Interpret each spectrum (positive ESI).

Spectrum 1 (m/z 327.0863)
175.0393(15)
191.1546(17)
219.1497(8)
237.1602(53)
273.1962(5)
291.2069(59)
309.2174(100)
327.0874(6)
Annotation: C18H15O6+; most likely C18H14O6 as [M+H]+. No structure assigned. Much of the strong signal is not assigned to this ion. Observed at 2.7 min.

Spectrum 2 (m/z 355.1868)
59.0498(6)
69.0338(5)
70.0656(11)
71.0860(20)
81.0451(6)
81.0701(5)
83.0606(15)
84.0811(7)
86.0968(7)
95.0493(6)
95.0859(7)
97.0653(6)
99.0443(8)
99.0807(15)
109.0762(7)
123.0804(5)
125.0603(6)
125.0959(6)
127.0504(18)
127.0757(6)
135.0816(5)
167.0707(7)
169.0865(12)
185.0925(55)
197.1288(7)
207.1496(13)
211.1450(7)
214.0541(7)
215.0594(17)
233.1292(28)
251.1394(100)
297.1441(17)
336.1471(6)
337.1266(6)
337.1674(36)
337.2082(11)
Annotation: Fragments with one fitting formula: 169.0865 C9H13O3+, 127.0757 C7H11O2+, 127.0504 C5H7N2O2+, 125.0603 C7H9O2+, 123.0804 C8H11O+, 109.0762 C6H9N2+, 99.0807 C6H11O+, 99.0443 C5H7O2+, 97.0653 C6H9O+, 95.0859 C7H11+, 95.0493 C6H7O+, 86.0968 C5H12N+, 84.0811 C5H10N+, 83.0606 C4H7N2+, 81.0701 C6H9+, 81.0451 C4H5N2+, 71.0860 C5H11+, 70.0656 C4H8N+, 69.0338 C4H5O+, 59.0498 C3H7O+. Observed at 2.8 min.

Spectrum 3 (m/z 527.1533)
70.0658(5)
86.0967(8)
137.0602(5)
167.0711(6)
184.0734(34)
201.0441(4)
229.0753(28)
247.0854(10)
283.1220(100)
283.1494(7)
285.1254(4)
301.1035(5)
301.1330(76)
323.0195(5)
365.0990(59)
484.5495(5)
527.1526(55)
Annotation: Fragments with one fitting formula: 167.0711 C9H11O3+, 86.0967 C5H12N+. Observed at 3.0 min.

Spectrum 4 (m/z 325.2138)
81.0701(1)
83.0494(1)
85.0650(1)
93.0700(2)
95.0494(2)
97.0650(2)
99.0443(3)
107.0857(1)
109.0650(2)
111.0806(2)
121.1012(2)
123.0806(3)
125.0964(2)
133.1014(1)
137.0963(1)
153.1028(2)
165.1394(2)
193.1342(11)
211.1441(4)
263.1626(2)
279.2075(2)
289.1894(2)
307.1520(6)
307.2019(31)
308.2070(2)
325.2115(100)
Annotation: Fragments with one fitting formula: 165.1394 C10H17N2+, 153.1028 C8H13N2O+, 125.0964 C8H13O+, 123.0806 C8H11O+, 111.0806 C7H11O+, 109.0650 C7H9O+, 99.0443 C5H7O2+, 97.0650 C6H9O+, 95.0494 C6H7O+, 93.0700 C7H9+. Observed at 3.2 min.

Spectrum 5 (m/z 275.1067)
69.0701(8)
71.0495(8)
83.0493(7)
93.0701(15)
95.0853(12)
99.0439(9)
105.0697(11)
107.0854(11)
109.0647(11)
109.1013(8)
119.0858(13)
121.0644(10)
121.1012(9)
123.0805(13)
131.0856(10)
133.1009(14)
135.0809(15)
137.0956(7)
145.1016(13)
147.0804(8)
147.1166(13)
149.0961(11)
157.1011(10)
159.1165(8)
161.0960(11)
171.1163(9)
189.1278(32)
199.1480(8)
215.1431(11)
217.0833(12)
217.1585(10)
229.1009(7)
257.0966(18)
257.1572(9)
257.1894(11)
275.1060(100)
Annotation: Ion formula probably C19H15O2+. Observed at 3.2 min.

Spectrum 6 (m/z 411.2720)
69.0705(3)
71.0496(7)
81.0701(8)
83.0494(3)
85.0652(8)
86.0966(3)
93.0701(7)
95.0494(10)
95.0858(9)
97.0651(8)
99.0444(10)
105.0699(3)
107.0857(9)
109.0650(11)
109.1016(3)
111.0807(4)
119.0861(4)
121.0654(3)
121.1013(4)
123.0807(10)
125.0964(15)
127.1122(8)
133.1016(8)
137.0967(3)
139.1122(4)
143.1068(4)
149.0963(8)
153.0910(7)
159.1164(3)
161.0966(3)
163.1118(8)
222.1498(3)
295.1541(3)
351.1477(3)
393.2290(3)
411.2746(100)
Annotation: Fragments with one fitting formula: 159.1164 C12H15+, 149.0963 C10H13O+, 143.1068 C8H15O2+, 139.1122 C9H15O+, 137.0967 C9H13O+, 133.1016 C10H13+, 127.1122 C8H15O+, 125.0964 C8H13O+, 123.0807 C8H11O+, 121.1013 C9H13+, 121.0654 C8H9O+, 119.0861 C9H11+, 111.0807 C7H11O+, 109.1016 C8H13+, 109.0650 C7H9O+, 107.0857 C8H11+, 105.0699 C8H9+, 99.0444 C5H7O2+, 97.0651 C6H9O+, 95.0858 C7H11+, 95.0494 C6H7O+, 93.0701 C7H9+, 86.0966 C5H12N+, 85.0652 C5H9O+, 83.0494 C5H7O+, 81.0701 C6H9+, 71.0496 C4H7O+, 69.0705 C5H9+. Possible markers: 86.0966 (leucine or isoleucine immonium). Observed at 3.6 min.

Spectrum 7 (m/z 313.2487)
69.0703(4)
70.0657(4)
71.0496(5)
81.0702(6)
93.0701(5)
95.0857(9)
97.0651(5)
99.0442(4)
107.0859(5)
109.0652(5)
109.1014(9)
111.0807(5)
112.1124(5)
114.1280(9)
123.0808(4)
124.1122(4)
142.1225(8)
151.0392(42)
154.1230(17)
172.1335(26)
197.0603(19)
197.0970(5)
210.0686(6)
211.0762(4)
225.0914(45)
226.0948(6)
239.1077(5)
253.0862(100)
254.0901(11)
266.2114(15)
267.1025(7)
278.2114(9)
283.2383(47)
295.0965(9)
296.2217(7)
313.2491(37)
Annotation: Ion formula probably C17H33N2O3+. Observed at 3.7 min.

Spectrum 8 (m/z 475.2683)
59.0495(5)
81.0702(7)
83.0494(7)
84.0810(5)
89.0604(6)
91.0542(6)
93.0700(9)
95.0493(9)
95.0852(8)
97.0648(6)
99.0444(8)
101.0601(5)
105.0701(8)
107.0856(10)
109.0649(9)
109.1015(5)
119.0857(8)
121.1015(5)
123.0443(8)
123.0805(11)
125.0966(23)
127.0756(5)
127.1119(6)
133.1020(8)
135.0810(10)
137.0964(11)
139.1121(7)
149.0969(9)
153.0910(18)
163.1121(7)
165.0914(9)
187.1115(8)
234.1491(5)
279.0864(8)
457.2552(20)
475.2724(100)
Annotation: Fragments with one fitting formula: 163.1121 C11H15O+, 149.0969 C10H13O+, 139.1121 C9H15O+, 137.0964 C9H13O+, 135.0810 C9H11O+, 133.1020 C10H13+, 127.1119 C8H15O+, 127.0756 C7H11O2+, 125.0966 C8H13O+, 123.0805 C8H11O+, 123.0443 C7H7O2+, 121.1015 C9H13+, 119.0857 C9H11+, 109.1015 C8H13+, 109.0649 C7H9O+, 107.0856 C8H11+, 105.0701 C8H9+, 101.0601 C5H9O2+, 99.0444 C5H7O2+, 97.0648 C6H9O+, 95.0852 C7H11+, 95.0493 C6H7O+, 93.0700 C7H9+, 91.0542 C7H7+, 89.0604 C4H9O2+, 84.0810 C5H10N+, 83.0494 C5H7O+, 81.0702 C6H9+, 59.0495 C3H7O+. Possible markers: 91.0542 (benzyl or tropylium), 89.0604 (polyethylene glycol unit), 84.0810 (lysine or pipecolate immonium). Observed at 3.7 min.

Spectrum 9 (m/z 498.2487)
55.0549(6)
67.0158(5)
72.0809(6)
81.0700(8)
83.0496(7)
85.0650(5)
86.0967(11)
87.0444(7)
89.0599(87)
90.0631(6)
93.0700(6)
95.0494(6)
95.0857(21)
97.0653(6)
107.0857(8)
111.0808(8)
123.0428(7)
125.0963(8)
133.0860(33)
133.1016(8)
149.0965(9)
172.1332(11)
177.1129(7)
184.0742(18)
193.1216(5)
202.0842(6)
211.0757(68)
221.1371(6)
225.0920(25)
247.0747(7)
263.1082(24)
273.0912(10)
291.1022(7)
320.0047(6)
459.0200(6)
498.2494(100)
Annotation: Ion formula probably C28H36NO7+. Observed at 3.8 min.
Peak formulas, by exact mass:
- 55.0549 C4H7+
- 72.0809 C4H10N+
- 81.0700 C6H9+
- 83.0496 C5H7O+
- 85.0650 C5H9O+
- 86.0967 C5H12N+
- 87.0444 C4H7O2+
- 93.0700 C7H9+
- 95.0494 C6H7O+
- 95.0857 C7H11+
- 97.0653 C6H9O+
- 107.0857 C8H11+
- 111.0808 C7H11O+
- 125.0963 C8H13O+
- 133.1016 C10H13+
- 149.0965 C10H13O+
- 172.1332 C9H18NO2+
- 184.0742 C9H12O4+•
- 211.0757 C14H11O2+
- 225.0920 C15H13O2+
- 263.1082 C18H15O2+
- 273.0912 C19H13O2+
- 291.1022 C19H15O3+
- 498.2494 C28H36NO7+ precursor
Candidates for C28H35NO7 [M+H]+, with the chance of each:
- CCC1(C)OC(Oc2ccc(-c3cccc(C(=O)NC)c3)cc2C)C(OC(C)=O)C(OC(C)=O)C1C, p=14%
- CNC(=O)c1cccc(-c2ccc(OC3OC(C(C)C)C(C)C(OC(C)=O)C3OC(C)=O)c(C)c2)c1, p=8%
- CCC1OC(Oc2ccc(-c3cccc(C(=O)NC)c3)cc2C)C(C)(OC(C)=O)C(OC(C)=O)C1C, p=3%
- something else, p=75%

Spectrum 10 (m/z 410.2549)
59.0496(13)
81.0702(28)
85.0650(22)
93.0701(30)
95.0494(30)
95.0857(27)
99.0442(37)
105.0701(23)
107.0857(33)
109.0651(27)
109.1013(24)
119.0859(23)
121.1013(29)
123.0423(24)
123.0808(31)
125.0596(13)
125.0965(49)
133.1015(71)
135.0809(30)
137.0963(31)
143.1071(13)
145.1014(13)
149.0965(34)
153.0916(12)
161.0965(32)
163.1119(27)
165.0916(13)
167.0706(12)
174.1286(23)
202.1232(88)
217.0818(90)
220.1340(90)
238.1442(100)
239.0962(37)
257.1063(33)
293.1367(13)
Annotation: Fragments with one fitting formula: 174.1286 C12H16N+, 165.0916 C10H13O2+, 163.1119 C11H15O+, 153.0916 C9H13O2+, 149.0965 C10H13O+, 145.1014 C11H13+, 143.1071 C8H15O2+, 137.0963 C9H13O+, 135.0809 C9H11O+, 133.1015 C10H13+, 125.0965 C8H13O+, 123.0808 C8H11O+, 121.1013 C9H13+, 119.0859 C9H11+, 109.1013 C8H13+, 109.0651 C7H9O+, 107.0857 C8H11+, 105.0701 C8H9+, 99.0442 C5H7O2+, 95.0857 C7H11+, 95.0494 C6H7O+, 93.0701 C7H9+, 85.0650 C5H9O+, 81.0702 C6H9+, 59.0496 C3H7O+. Observed at 3.9 min.

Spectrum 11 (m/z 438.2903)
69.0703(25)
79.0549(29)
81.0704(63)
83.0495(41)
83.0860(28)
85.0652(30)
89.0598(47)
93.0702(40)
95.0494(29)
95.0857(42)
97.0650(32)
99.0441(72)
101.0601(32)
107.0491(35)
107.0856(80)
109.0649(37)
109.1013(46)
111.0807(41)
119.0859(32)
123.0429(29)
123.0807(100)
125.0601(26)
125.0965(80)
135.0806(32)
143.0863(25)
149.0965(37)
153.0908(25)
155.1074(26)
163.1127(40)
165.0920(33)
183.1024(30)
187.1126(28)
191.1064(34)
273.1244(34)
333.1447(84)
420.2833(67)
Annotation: Fragments with one fitting formula: 165.0920 C10H13O2+, 163.1127 C11H15O+, 155.1074 C9H15O2+, 149.0965 C10H13O+, 143.0863 C11H11+, 135.0806 C9H11O+, 125.0965 C8H13O+, 125.0601 C7H9O2+, 123.0807 C8H11O+, 119.0859 C9H11+, 111.0807 C7H11O+, 109.1013 C8H13+, 109.0649 C7H9O+, 107.0856 C8H11+, 107.0491 C7H7O+, 101.0601 C5H9O2+, 99.0441 C5H7O2+, 97.0650 C6H9O+, 95.0857 C7H11+, 95.0494 C6H7O+, 93.0702 C7H9+, 89.0598 C4H9O2+, 85.0652 C5H9O+, 83.0860 C6H11+, 83.0495 C5H7O+, 81.0704 C6H9+, 79.0549 C6H7+, 69.0703 C5H9+. Possible markers: 89.0598 (polyethylene glycol unit). Observed at 4.0 min.

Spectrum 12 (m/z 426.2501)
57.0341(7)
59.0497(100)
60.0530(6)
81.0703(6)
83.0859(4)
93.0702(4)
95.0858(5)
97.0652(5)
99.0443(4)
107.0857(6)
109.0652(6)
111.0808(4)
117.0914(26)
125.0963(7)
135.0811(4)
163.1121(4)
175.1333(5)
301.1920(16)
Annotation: Tentative formulas, best first: C22H36NO7+, score 0.15. Fragments with one fitting formula: 125.0963 C8H13O+, 117.0914 C6H13O2+, 109.0652 C7H9O+, 107.0857 C8H11+, 95.0858 C7H11+, 81.0703 C6H9+, 59.0497 C3H7O+, 57.0341 C3H5O+. Observed at 4.2 min.

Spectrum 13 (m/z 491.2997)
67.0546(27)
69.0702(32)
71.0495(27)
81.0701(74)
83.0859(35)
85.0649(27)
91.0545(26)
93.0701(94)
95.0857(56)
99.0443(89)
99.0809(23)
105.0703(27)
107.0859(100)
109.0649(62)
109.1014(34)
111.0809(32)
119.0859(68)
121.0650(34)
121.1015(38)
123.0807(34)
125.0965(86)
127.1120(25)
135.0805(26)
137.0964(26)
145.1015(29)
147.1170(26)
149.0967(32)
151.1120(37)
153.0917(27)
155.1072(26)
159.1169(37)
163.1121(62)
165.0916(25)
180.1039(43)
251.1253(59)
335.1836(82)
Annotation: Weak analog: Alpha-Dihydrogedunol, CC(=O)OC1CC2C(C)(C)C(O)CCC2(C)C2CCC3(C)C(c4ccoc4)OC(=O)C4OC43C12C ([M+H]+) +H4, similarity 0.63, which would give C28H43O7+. Fragments with one fitting formula: 165.0916 C10H13O2+, 163.1121 C11H15O+, 159.1169 C12H15+, 155.1072 C9H15O2+, 153.0917 C9H13O2+, 151.1120 C10H15O+, 149.0967 C10H13O+, 147.1170 C11H15+, 145.1015 C11H13+, 137.0964 C9H13O+, 135.0805 C9H11O+, 127.1120 C8H15O+, 125.0965 C8H13O+, 123.0807 C8H11O+, 121.1015 C9H13+, 121.0650 C8H9O+, 119.0859 C9H11+, 111.0809 C7H11O+, 109.1014 C8H13+, 109.0649 C7H9O+, 107.0859 C8H11+, 105.0703 C8H9+, 99.0809 C6H11O+, 99.0443 C5H7O2+, 95.0857 C7H11+, 93.0701 C7H9+, 91.0545 C7H7+, 85.0649 C5H9O+, 83.0859 C6H11+, 81.0701 C6H9+, 71.0495 C4H7O+, 69.0702 C5H9+, 67.0546 C5H7+. Possible markers: 91.0545 (benzyl or tropylium). Observed at 4.4 min.

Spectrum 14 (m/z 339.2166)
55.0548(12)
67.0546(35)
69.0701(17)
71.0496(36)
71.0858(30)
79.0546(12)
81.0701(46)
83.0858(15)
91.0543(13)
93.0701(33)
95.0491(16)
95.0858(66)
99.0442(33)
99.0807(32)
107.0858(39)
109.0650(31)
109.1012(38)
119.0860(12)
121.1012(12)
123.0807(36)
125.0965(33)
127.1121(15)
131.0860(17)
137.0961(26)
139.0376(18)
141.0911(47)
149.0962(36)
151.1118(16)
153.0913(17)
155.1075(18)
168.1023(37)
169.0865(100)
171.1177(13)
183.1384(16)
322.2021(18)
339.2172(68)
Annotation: C19H31O5+; most likely C19H30O5 as [M+H]+. No structure assigned. Observed at 4.4 min.
Peak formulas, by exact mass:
- 55.0548 C4H7+
- 67.0546 C5H7+
- 69.0701 C5H9+
- 71.0496 C4H7O+
- 71.0858 C5H11+
- 79.0546 C6H7+
- 81.0701 C6H9+
- 83.0858 C6H11+
- 91.0543 C7H7+
- 93.0701 C7H9+
- 95.0491 C6H7O+
- 95.0858 C7H11+
- 99.0442 C5H7O2+
- 99.0807 C6H11O+
- 107.0858 C8H11+
- 109.0650 C7H9O+
- 109.1012 C8H13+
- 119.0860 C9H11+
- 121.1012 C9H13+
- 123.0807 C8H11O+
- 125.0965 C8H13O+
- 127.1121 C8H15O+
- 131.0860 C10H11+
- 137.0961 C9H13O+
- 141.0911 C8H13O2+
- 149.0962 C10H13O+
- 151.1118 C10H15O+
- 153.0913 C9H13O2+
- 155.1075 C9H15O2+
- 169.0865 C9H13O3+
- 171.1177 C13H15+
- 183.1384 C11H19O2+
- 339.2172 C19H31O5+ precursor

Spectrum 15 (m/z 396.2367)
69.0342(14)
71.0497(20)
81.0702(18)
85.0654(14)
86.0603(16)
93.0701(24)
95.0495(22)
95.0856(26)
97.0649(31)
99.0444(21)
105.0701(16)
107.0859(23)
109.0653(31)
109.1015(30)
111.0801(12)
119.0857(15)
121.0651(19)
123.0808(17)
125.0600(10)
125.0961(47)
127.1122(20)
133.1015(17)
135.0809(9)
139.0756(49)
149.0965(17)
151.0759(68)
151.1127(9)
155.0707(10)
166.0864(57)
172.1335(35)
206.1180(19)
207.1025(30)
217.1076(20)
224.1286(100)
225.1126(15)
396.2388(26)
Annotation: Tentative formulas, best first: C21H34NO6+, score 0.44. Fragments with one fitting formula: 172.1335 C9H18NO2+, 155.0707 C8H11O3+, 151.1127 C10H15O+, 151.0759 C9H11O2+, 149.0965 C10H13O+, 135.0809 C9H11O+, 133.1015 C10H13+, 127.1122 C8H15O+, 125.0961 C8H13O+, 125.0600 C7H9O2+, 123.0808 C8H11O+, 121.0651 C8H9O+, 119.0857 C9H11+, 109.1015 C8H13+, 109.0653 C7H9O+, 107.0859 C8H11+, 105.0701 C8H9+, 99.0444 C5H7O2+, 97.0649 C6H9O+, 95.0856 C7H11+, 95.0495 C6H7O+, 93.0701 C7H9+, 86.0603 C4H8NO+, 85.0654 C5H9O+, 81.0702 C6H9+, 71.0497 C4H7O+, 69.0342 C4H5O+. Observed at 4.5 min.

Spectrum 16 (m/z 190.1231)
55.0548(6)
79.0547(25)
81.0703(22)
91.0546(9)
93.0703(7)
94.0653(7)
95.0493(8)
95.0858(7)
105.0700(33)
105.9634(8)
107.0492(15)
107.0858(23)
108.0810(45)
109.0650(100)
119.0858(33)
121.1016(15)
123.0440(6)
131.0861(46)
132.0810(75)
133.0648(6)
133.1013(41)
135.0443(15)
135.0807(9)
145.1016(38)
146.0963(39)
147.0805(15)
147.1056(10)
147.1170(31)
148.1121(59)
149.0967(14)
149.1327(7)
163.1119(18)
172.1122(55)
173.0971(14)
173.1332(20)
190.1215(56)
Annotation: Ion formula probably C12H16NO+. This spectrum alone may not be enough to confirm it. Observed at 4.7 min.
Peak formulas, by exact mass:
- 55.0548 C4H7+
- 79.0547 C6H7+
- 81.0703 C6H9+
- 91.0546 C7H7+
- 93.0703 C7H9+
- 94.0653 C6H8N+
- 95.0493 C6H7O+
- 95.0858 C7H11+
- 105.0700 C8H9+
- 107.0492 C7H7O+
- 107.0858 C8H11+
- 108.0810 C7H10N+
- 109.0650 C7H9O+
- 119.0858 C9H11+
- 121.1016 C9H13+
- 131.0861 C10H11+
- 132.0810 C9H10N+
- 133.0648 C9H9O+
- 133.1013 C10H13+
- 135.0807 C9H11O+
- 145.1016 C11H13+
- 146.0963 C10H12N+
- 147.0805 C10H11O+
- 147.1170 C11H15+
- 148.1121 C10H14N+
- 149.0967 C10H13O+
- 163.1119 C11H15O+
- 172.1122 C12H14N+
- 173.0971 C12H13O+
- 190.1215 C12H16NO+ precursor

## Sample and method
Source: Homo sapiens
MS platform: Q Exactive
Run details: extract: 100% water; material: feces; swab type: S3; method: C18 RP-UHPLC Q Exactive positive
Data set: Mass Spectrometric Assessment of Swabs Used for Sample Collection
Keywords: Swab, metabolomics, GNPS, feces
Accession: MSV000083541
